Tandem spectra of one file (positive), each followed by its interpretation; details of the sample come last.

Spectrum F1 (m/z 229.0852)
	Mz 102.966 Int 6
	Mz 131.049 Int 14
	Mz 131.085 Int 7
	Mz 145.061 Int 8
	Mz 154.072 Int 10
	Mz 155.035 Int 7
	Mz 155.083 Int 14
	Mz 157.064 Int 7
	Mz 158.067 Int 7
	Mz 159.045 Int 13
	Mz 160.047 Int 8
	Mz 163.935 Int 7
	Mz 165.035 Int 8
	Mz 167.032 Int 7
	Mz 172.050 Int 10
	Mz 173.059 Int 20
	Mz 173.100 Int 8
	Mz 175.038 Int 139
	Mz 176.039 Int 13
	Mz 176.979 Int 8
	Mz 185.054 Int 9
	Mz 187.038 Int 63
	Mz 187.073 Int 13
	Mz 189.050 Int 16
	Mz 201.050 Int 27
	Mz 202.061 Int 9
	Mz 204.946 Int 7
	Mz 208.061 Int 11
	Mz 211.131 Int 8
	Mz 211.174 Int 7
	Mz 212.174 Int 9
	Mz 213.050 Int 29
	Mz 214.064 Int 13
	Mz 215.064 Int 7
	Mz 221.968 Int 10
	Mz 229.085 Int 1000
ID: Likely formula C14H12O3 ([M+H]+, ion C14H13O3+). A better scan would help confirm this. Estimated probability 0.91. tR 289 s.
Ranked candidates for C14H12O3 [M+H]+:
Seselin, CC1(C)C=Cc2c(ccc3ccc(=O)oc23)O1 0.17
Xanthyletin, CC1(C)C=Cc2cc3ccc(=O)oc3cc2O1 0.10
other 0.73

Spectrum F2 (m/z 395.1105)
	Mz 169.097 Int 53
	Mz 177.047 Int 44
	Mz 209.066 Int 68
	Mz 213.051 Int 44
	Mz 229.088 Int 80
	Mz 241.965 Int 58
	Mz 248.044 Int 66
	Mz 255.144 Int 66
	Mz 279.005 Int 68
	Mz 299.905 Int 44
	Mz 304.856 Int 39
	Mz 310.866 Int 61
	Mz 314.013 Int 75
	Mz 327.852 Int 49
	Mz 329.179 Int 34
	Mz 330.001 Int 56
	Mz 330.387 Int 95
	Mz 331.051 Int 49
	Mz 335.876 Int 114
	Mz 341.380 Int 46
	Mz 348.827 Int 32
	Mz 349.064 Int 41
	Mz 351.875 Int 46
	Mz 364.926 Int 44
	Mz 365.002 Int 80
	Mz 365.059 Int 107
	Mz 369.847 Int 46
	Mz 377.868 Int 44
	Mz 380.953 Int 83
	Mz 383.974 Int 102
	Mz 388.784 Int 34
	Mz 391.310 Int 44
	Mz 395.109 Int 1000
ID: Tentative composition C20H20NaO7+. tR 293 s.

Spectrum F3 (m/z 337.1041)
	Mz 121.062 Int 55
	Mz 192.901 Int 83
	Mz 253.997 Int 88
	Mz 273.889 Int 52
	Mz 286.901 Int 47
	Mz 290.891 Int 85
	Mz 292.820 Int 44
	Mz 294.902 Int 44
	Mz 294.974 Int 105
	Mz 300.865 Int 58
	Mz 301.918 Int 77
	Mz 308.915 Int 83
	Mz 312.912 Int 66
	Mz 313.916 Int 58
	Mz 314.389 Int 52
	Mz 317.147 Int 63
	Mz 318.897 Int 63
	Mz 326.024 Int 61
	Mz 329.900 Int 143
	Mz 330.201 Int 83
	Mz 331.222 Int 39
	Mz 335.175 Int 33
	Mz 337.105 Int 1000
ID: Composition C18H18NaO5+; not identified further. Another ion of the same compound would help confirm this. tR 294 s.

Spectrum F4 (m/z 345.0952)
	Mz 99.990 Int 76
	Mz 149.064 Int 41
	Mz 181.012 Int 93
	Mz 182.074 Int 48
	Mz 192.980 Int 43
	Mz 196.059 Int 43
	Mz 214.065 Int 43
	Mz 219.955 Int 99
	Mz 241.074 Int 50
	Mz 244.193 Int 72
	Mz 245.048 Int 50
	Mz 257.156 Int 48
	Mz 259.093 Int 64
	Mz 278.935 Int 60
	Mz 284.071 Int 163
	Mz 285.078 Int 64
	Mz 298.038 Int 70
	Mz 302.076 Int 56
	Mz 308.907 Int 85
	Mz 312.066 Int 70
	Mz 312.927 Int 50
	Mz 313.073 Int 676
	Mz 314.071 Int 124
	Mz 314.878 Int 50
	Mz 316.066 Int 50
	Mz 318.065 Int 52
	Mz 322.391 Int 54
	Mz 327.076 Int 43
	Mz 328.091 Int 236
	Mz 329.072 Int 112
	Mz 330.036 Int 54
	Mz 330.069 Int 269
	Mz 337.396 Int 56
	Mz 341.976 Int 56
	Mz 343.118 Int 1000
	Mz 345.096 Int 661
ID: Composition C18H17O7+; not identified further. A better scan would help confirm this. tR 295 s.

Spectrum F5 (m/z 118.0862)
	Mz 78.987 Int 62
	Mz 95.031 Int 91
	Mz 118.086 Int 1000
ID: Composition C5H12NO2+; not identified further. A better scan would help confirm this. tR 296 s.

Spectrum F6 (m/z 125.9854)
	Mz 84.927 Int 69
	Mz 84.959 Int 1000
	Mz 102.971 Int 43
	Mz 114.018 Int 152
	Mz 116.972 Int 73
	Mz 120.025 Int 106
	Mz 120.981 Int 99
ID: Reads as calcium adduct ion (CaC3H4NO2+). Estimated probability 0.89. tR 296 s.

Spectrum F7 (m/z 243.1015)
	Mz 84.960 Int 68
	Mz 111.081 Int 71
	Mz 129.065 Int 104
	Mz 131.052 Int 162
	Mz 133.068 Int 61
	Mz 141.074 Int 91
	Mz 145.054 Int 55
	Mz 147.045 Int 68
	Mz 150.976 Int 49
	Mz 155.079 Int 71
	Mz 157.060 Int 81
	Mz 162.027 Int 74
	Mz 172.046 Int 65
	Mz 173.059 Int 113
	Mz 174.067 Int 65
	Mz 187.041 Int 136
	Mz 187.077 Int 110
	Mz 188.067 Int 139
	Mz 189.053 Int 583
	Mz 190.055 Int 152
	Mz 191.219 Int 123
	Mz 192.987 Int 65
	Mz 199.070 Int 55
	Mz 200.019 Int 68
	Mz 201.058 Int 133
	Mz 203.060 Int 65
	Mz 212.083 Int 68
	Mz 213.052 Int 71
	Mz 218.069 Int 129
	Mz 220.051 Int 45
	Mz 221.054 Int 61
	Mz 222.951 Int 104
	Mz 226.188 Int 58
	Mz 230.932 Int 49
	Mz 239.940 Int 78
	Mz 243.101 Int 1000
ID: Composition C15H15O3+; not identified further. tR 298 s.

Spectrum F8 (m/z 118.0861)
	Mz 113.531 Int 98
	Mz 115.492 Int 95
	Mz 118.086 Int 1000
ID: Tentative composition C5H12NO2+. A better scan would help confirm this. tR 299 s.

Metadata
Source: Citrus sinensis
Instrument: maXis 4G
Study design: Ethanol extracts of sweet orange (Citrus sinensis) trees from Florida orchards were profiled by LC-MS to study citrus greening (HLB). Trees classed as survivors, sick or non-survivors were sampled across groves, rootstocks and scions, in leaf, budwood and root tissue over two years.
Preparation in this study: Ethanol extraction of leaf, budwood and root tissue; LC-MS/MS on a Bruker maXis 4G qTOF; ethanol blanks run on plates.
This injection: setting: orchard grove; extract: ethanol; genotype: rootstock Sour Orange; disease rating: 3; material: Budwood; strain: Parson Brown scion; health: Sick
Data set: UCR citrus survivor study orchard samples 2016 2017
